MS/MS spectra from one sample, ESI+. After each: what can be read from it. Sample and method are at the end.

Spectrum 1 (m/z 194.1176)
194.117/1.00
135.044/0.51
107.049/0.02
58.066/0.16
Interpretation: [M]+ of C11H16NO2; best candidate, uncertain: (4-carboxyphenyl)methyl-trimethylazanium, C[N+](C)(C)Cc1ccc(C(=O)O)cc1. Observed at 1.7 min.
Possible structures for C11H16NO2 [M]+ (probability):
(4-carboxyphenyl)methyl-trimethylazanium, C[N+](C)(C)Cc1ccc(C(=O)O)cc1: 0.58
(3-carboxyphenyl)methyl-trimethylazanium, C[N+](C)(C)Cc1cccc(C(=O)O)c1: 0.06
none of these: 0.36
Assigned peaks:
58.066 C3H8N+
107.049 C7H7O+
135.044 C8H7O2+
194.117 C11H16NO2+ (precursor)

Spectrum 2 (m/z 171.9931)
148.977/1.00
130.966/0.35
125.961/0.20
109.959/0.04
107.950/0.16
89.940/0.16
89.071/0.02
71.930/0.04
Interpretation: Reads as inorganic or metal-containing ion. Observed at 1.9 min.

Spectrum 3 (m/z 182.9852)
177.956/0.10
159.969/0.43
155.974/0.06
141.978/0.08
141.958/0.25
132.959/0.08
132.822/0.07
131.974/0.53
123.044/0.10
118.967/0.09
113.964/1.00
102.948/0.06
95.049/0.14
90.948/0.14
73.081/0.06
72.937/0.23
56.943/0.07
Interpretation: Reads as inorganic or metal-containing ion. Observed at 1.9 min.

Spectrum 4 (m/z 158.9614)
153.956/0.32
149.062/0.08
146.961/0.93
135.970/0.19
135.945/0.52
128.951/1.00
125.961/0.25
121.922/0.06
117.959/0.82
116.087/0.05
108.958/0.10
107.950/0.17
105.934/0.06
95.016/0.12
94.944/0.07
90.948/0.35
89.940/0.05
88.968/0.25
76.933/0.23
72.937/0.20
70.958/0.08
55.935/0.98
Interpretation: Reads as inorganic or metal-containing ion. Observed at 2.0 min.

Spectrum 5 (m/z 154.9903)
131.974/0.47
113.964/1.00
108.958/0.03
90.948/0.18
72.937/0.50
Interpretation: Reads as inorganic or metal-containing ion. Observed at 2.1 min.

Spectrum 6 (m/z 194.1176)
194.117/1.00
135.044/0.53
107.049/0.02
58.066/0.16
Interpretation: [M]+ of C11H16NO2; best candidate, uncertain: (4-carboxyphenyl)methyl-trimethylazanium, C[N+](C)(C)Cc1ccc(C(=O)O)cc1. Observed at 2.1 min.
Possible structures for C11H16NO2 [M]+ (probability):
(4-carboxyphenyl)methyl-trimethylazanium, C[N+](C)(C)Cc1ccc(C(=O)O)cc1: 0.58
(3-carboxyphenyl)methyl-trimethylazanium, C[N+](C)(C)Cc1cccc(C(=O)O)c1: 0.06
none of these: 0.36
Assigned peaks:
58.066 C3H8N+
107.049 C7H7O+
135.044 C8H7O2+
194.117 C11H16NO2+ (precursor)

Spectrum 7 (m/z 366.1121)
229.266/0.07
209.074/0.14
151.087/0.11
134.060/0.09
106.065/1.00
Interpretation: Best ion formula, uncertain: C16H20N3O5S+. Observed at 2.1 min.
Assigned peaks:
106.065 C7H8N+
134.060 C8H8NO+
151.087 C8H11N2O+
209.074 C10H13N2OS+

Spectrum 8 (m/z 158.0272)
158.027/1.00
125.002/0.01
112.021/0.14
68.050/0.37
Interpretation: Ion C6H8NO2S+, likely [M+H]+ of C6H7NO2S; structure open. Observed at 2.1 min.
Assigned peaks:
68.050 C4H6N+
112.021 C5H6NS+
158.027 C6H8NO2S+ (precursor)

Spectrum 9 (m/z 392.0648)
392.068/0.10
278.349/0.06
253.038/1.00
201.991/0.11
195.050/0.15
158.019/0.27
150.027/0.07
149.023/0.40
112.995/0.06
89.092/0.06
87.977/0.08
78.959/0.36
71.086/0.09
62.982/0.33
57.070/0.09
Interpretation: No confident formula. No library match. Observed at 2.1 min.

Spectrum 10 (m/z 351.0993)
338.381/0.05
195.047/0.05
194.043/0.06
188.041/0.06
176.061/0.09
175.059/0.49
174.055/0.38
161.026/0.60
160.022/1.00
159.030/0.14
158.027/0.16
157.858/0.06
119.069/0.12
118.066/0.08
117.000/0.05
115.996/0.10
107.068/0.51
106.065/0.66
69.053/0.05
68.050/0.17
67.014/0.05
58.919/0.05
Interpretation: No confident formula. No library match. Observed at 2.1 min.

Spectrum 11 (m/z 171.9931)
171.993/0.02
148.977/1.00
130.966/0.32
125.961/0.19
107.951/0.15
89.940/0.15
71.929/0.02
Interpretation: Reads as inorganic or metal-containing ion. Observed at 2.3 min.

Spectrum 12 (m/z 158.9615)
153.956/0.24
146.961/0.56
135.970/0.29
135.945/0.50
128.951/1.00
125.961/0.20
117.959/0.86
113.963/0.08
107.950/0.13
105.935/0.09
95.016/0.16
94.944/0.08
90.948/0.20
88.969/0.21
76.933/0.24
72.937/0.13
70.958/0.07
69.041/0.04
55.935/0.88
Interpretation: Reads as inorganic or metal-containing ion. Observed at 2.3 min.

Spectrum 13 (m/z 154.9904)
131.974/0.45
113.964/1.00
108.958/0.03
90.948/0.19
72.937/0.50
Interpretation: Reads as inorganic or metal-containing ion. Observed at 2.4 min.

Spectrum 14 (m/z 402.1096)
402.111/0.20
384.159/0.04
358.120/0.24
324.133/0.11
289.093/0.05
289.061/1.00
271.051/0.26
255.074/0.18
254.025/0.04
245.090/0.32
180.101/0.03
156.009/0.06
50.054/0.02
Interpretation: Best ion formula, uncertain: C17H21N3NaO5S+. Likely class: Carboxylic acids and derivatives. Observed at 2.4 min.
Assigned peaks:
245.090 C11H14N2NaO3+
255.074 C12H12N2NaO3+
271.051 C12H12N2NaO2S+
289.061 C12H14N2NaO3S+
358.120 C16H21N3NaO3S+
402.111 C17H21N3NaO5S+ (precursor)

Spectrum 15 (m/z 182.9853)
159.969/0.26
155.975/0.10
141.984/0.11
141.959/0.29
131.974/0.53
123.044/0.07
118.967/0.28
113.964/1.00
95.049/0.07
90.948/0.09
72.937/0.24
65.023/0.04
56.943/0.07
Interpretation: Reads as inorganic or metal-containing ion. Observed at 2.6 min.

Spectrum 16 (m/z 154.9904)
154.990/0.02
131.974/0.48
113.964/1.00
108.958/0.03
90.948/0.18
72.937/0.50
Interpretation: Reads as inorganic or metal-containing ion. Observed at 2.7 min.

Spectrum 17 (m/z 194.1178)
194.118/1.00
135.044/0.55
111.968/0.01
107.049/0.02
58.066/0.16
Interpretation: [M]+ of C11H16NO2; best candidate, uncertain: (4-carboxyphenyl)methyl-trimethylazanium, C[N+](C)(C)Cc1ccc(C(=O)O)cc1. Observed at 2.8 min.
Possible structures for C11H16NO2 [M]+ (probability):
(4-carboxyphenyl)methyl-trimethylazanium, C[N+](C)(C)Cc1ccc(C(=O)O)cc1: 0.58
(3-carboxyphenyl)methyl-trimethylazanium, C[N+](C)(C)Cc1cccc(C(=O)O)c1: 0.06
none of these: 0.36
Assigned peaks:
58.066 C3H8N+
107.049 C7H7O+
135.044 C8H7O2+
194.118 C11H16NO2+ (precursor)

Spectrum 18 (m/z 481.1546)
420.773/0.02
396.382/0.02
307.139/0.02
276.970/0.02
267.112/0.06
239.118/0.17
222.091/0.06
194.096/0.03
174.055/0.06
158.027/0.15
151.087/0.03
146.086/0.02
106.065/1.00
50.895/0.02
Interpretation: Likely CC1=C(C(=O)O)N2C(=O)C(NC(=O)C(NC(=O)C(N)c3ccccc3)c3ccccc3)C2SC1 or a close isomer (C24H24N4O5S, [M+H]+). Observed at 2.8 min.
Possible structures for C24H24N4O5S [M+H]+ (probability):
CC1=C(C(=O)O)N2C(=O)C(NC(=O)C(NC(=O)C(N)c3ccccc3)c3ccccc3)C2SC1: 0.76
none of these: 0.24
Assigned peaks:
106.065 C7H8N+
158.027 C6H8NO2S+
174.055 C10H8NO2+

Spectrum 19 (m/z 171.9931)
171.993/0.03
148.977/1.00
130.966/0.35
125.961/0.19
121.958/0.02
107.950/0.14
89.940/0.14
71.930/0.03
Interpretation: Reads as inorganic or metal-containing ion. Observed at 2.9 min.

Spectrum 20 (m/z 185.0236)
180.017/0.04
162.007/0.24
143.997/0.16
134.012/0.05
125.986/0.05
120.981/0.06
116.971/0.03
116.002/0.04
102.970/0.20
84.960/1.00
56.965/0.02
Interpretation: Likely calcium adduct ion: CaC5H9N2O3+. Observed at 2.9 min.

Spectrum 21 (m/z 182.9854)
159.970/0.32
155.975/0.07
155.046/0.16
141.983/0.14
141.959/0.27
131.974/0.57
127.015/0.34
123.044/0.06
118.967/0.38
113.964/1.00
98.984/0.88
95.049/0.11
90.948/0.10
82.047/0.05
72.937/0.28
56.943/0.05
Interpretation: Reads as inorganic or metal-containing ion. Observed at 2.9 min.

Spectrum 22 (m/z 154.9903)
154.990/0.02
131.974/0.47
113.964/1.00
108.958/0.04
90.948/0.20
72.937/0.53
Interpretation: Reads as inorganic or metal-containing ion. Observed at 3.1 min.

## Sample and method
MS platform: Q Exactive
Preparation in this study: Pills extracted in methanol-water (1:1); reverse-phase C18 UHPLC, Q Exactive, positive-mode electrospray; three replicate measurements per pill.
Drug class: beta-lactam
Material: drug tablet or capsule
Extract: methanol-water (1:1)
Method: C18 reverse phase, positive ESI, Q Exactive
Treatment: Cephalexin
Project: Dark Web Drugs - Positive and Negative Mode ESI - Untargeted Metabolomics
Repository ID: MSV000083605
